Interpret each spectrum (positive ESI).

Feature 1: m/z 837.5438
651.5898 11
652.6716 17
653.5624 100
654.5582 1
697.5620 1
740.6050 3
The ion is C46H79NO10P+. The selected precursor is its M+1 isotope peak. Retention 2916 s.

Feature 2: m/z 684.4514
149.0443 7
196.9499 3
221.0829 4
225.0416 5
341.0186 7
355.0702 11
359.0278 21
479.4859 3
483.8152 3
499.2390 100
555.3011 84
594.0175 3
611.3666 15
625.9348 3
Likely siloxane background ion. Confidence 0.95. Retention 2927 s.

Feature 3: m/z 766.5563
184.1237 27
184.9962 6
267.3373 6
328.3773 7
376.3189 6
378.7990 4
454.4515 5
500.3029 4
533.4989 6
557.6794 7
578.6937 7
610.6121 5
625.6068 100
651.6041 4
Ion formula probably C40H81NO10P+. Some main peaks are unassigned, so the spectrum may be mixed. Retention 2934 s.

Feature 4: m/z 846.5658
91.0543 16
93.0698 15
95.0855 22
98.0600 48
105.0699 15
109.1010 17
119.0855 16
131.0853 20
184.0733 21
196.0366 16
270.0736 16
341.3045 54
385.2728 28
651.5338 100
Low-mass fragments fit 131.0853 C10H11+, 119.0855 C9H11+, 109.1010 C8H13+, 105.0699 C8H9+, 98.0600 C5H8NO+, 95.0855 C7H11+, 93.0698 C7H9+, 91.0543 C7H7+. No formula scored well. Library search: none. Retention 2934 s.

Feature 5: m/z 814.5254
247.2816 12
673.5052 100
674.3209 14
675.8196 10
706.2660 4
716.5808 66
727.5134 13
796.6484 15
Ion formula probably C47H75NO8P+. The selected precursor is its M+2 isotope peak. Retention 2935 s.

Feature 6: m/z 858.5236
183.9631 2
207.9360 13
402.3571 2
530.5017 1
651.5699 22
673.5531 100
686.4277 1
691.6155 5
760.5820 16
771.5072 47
C46H78NNaO10P+; most likely C46H78NO10P as [M+Na]+. No structure assigned. Class: Glycerophospholipids. This scan alone may not settle the call. Confidence 0.91. Retention 2940 s.
Annotated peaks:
673.5531 C44H74NaO3+ (loss of C2H4NO7P)

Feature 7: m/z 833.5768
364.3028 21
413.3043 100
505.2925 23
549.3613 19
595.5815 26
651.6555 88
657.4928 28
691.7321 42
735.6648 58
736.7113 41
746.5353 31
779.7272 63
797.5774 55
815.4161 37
Ion formula probably C47H82N2O8P+. This scan alone may not settle the call. Retention 2942 s.

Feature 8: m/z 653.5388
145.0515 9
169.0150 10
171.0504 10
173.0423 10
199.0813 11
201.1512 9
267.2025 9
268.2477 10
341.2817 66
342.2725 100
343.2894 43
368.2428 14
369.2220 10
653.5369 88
Ion formula probably C43H71O4+. The selected precursor is its M+2 isotope peak. Retention 2942 s.

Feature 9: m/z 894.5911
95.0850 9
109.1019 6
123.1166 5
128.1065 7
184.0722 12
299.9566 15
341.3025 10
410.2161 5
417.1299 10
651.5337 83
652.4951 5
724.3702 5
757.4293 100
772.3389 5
Low-mass fragments fit 123.1166 C9H15+, 95.0850 C7H11+. No formula scored well. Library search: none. Retention 2952 s.

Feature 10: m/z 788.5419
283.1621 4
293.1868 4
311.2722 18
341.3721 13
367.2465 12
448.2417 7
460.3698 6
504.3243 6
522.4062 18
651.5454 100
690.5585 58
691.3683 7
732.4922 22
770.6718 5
Probably PS 36:2, C42H78NO10P, as [M+H]+. Confidence 0.74. Retention 2953 s.
Annotated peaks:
651.5454 C40H76O4P+ (loss of C2H3NO6)
522.4062 C31H57NO3P+
367.2465 C21H35O5+
311.2722 C23H35+
293.1868 C14H30O4P+

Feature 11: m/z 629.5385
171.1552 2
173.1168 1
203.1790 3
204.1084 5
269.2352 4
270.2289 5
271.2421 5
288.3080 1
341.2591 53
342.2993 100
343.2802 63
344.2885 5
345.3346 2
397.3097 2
Ion formula probably C41H71O4+. The selected precursor is its M+2 isotope peak. Retention 2965 s.

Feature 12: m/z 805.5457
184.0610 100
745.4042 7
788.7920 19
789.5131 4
Tentatively the lipid PE 40:8 (C45H74NO8P, [M+NH4]+). Confidence 0.57. Retention 2989 s.
Annotated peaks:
184.0610 C8H10NO4+

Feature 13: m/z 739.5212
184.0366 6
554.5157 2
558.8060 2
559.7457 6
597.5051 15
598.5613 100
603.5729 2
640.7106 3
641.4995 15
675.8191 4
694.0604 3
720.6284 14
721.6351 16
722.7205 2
Ranked ion formulas (unconfirmed): C42H76O8P+ (score 0.11, explains 57%). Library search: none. Retention 3019 s.

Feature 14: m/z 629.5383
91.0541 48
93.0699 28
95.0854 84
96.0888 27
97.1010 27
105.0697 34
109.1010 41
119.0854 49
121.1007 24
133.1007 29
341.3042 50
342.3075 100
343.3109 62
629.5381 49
Ion formula probably C41H71O4+. The selected precursor is its M+2 isotope peak. Confidence 0.65. Retention 3026 s.

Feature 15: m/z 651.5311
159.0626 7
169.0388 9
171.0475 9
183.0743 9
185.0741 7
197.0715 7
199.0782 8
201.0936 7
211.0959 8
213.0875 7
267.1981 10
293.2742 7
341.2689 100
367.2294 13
C43H71O4+; most likely C43H72O5 as [M+H-H2O]+. No structure assigned. Class: Glycerolipids. This scan alone may not settle the call. Confidence 0.88. Retention 3035 s.
Annotated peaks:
341.2689 C20H37O4+
211.0959 C11H15O4+

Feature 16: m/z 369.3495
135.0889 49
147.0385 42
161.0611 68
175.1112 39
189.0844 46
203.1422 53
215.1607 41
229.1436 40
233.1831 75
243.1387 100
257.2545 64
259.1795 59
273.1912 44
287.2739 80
The ion is C27H45+. This scan alone may not settle the call. Some main peaks are unassigned, so the spectrum may be mixed. Retention 3060 s.

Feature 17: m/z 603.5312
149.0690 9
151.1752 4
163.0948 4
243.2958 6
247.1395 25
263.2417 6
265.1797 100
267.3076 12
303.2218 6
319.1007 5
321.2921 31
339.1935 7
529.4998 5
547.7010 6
Ion formula probably C39H71O4+. Retention 3065 s.
Annotated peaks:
529.4998 C36H65O2+ (loss of C3H6O2)
265.1797 C16H25O3+

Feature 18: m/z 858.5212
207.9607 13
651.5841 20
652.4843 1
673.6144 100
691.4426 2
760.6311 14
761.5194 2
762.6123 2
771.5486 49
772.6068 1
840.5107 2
The ion is C46H78NNaO10P+. This scan alone may not settle the call. Some main peaks are unassigned, so the spectrum may be mixed. Retention 3067 s.

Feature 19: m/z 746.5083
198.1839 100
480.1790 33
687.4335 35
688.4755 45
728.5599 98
Ion formula probably C43H73NO7P+. Retention 3076 s.

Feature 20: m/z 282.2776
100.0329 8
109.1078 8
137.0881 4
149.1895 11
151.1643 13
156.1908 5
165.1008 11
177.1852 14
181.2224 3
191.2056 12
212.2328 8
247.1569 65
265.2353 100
Ion formula probably C18H36NO+. Some main peaks are unassigned, so the spectrum may be mixed. Retention 3094 s.

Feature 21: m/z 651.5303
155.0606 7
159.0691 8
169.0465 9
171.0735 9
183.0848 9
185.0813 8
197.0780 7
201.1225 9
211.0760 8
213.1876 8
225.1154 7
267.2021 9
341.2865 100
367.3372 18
The ion is C43H71O4+. This scan alone may not settle the call. Retention 3120 s.

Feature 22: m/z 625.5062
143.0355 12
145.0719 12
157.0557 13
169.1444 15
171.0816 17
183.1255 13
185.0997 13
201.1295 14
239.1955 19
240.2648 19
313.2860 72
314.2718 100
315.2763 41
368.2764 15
Low-mass fragments fit 169.1444 C8H17N4+. No formula scored well. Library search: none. Retention 3136 s.

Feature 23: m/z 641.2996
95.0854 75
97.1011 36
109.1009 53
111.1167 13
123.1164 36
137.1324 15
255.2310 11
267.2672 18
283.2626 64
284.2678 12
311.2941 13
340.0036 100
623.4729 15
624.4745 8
Low-mass fragments fit 137.1324 C10H17+, 123.1164 C9H15+, 111.1167 C8H15+, 109.1009 C8H13+, 97.1011 C7H13+, 95.0854 C7H11+. No formula scored well. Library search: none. Retention 3141 s.

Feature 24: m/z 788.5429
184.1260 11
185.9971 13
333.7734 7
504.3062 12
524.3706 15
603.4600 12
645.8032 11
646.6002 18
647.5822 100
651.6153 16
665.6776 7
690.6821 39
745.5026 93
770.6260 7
The ion is C42H79NO10P+. This scan alone may not settle the call. Retention 3150 s.

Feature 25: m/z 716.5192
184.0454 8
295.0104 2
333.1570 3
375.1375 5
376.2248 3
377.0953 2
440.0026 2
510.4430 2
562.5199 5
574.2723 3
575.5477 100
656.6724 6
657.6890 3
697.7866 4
The ion is C39H75NO8P+. This scan alone may not settle the call. Retention 3162 s.

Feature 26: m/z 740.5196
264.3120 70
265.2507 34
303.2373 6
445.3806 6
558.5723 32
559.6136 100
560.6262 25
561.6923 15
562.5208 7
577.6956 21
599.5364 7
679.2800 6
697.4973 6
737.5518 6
Ion formula probably C41H75NO8P+. Some main peaks are unassigned, so the spectrum may be mixed. Retention 3162 s.

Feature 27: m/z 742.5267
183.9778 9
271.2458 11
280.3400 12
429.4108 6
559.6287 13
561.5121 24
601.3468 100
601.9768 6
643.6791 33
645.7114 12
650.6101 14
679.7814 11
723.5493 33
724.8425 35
Ion formula probably C41H75NO8P+. The selected precursor is its M+2 isotope peak. Retention 3169 s.

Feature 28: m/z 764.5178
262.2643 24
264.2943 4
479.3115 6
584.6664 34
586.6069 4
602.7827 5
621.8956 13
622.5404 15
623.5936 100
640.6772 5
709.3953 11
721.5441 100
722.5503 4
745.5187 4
Ion formula probably C43H75NO8P+. This scan alone may not settle the call. Some main peaks are unassigned, so the spectrum may be mixed. Retention 3187 s.

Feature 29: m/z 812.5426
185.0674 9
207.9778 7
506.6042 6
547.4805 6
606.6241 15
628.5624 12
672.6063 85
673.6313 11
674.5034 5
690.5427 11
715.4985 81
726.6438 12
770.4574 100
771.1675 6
Ion formula probably C44H79NO10P+. This scan alone may not settle the call. Some main peaks are unassigned, so the spectrum may be mixed. Retention 3203 s.

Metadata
Source: Mus musculus
Mass spectrometer: LTQ Orbitrap Velos
Extract: MPLEx chloroform/methanol, lipid phase
Strain: C57BL/6J
Material: brain cortex
Time: 1 days
Treatment: mock (PBS)
Method: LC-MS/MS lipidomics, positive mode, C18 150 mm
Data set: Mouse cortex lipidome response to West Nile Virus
